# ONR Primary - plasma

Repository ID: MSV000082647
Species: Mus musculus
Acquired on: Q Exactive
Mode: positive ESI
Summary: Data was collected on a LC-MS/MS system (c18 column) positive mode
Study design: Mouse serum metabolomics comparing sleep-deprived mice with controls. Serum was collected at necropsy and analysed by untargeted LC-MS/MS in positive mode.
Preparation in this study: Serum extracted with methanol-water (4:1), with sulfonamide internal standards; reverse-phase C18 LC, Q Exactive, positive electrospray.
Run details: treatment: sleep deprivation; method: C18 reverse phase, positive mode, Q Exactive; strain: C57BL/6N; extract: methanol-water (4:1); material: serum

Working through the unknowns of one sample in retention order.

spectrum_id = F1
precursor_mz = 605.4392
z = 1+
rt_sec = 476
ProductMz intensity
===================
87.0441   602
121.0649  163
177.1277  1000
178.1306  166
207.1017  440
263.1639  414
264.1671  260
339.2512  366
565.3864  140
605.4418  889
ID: Small ions: 121.0649 C8H9O+, 87.0441 C4H7O2+. Formula: undetermined. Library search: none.

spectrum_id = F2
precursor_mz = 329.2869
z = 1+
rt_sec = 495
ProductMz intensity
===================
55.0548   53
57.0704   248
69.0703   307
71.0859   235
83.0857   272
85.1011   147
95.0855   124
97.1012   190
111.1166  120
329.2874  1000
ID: Small ions: 111.1166 C8H15+, 97.1012 C7H13+, 95.0855 C7H11+, 85.1011 C6H13+, 83.0857 C6H11+, 71.0859 C5H11+, 69.0703 C5H9+, 57.0704 C4H9+, 55.0548 C4H7+. Candidate ion formulas, none certain: C20H41OS+, score 0.20. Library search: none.

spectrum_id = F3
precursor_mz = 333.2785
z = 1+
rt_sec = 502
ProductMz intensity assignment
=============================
58.0656   354
81.0700   191       C6H9+
91.0543   1000      C7H7+
93.0701   173       C7H9+
95.0855   175       C7H11+
121.1012  329       C9H13+
135.1171  200       C10H15+
240.2688  445
241.2728  147
333.2791  471       precursor
ID: A weak lead: FA 22:4, C22H36O2, [M+H]+. Estimated probability 0.52.

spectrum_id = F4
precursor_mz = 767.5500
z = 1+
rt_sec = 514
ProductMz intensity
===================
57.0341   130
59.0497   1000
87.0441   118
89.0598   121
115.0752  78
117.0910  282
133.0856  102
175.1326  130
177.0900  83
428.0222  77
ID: Small ions: 117.0910 C6H13O2+, 115.0752 C6H11O2+, 89.0598 C4H9O2+, 87.0441 C4H7O2+, 59.0497 C3H7O+, 57.0341 C3H5O+. Formula: undetermined. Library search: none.

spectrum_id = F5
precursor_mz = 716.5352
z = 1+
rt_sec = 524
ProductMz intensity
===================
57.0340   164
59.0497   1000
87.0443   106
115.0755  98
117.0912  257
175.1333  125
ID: Small ions: 117.0912 C6H13O2+, 115.0755 C6H11O2+, 87.0443 C4H7O2+, 59.0497 C3H7O+, 57.0340 C3H5O+. Candidate ion formulas, none certain: C36H80NO8P2+, score 0.08. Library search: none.

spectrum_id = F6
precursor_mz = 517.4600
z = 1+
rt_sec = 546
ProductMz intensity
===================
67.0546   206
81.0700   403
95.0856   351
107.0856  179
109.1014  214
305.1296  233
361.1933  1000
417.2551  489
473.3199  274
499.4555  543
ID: Small ions: 109.1014 C8H13+, 107.0856 C8H11+, 95.0856 C7H11+, 81.0700 C6H9+, 67.0546 C5H7+. Formula: undetermined. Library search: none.

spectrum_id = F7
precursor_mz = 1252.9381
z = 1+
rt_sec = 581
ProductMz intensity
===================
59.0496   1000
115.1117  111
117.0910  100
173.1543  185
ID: Small ions: 173.1543 C10H21O2+, 117.0910 C6H13O2+, 115.1117 C7H15O+, 59.0496 C3H7O+. Formula: undetermined. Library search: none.

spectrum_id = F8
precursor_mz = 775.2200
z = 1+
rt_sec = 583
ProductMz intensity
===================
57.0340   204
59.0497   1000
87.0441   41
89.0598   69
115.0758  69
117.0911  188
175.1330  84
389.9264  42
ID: Small ions: 117.0911 C6H13O2+, 115.0758 C6H11O2+, 89.0598 C4H9O2+, 59.0497 C3H7O+, 57.0340 C3H5O+. Formula: undetermined. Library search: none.

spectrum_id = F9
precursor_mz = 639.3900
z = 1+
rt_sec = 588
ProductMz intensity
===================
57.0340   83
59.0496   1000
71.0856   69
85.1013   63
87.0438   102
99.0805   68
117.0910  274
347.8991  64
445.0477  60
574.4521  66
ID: Small ions: 117.0910 C6H13O2+, 99.0805 C6H11O+, 87.0438 C4H7O2+, 85.1013 C6H13+, 71.0856 C5H11+, 59.0496 C3H7O+, 57.0340 C3H5O+. Candidate ion formulas, none certain: C38H55O8+, score 0.43. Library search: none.

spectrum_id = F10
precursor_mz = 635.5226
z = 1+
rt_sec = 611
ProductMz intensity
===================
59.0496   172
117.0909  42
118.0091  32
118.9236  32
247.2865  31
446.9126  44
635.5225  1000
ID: Small ions: 117.0909 C6H13O2+, 59.0496 C3H7O+. Formula: undetermined. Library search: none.

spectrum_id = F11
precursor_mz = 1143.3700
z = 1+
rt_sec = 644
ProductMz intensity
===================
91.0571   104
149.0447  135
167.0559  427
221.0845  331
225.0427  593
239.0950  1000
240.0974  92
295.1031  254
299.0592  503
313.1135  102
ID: Likely siloxane background ion. Estimated probability 0.95.

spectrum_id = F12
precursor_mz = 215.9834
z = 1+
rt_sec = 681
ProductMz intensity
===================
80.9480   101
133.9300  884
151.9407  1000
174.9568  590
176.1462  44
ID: Likely inorganic or metal-containing ion. Estimated probability 0.80.
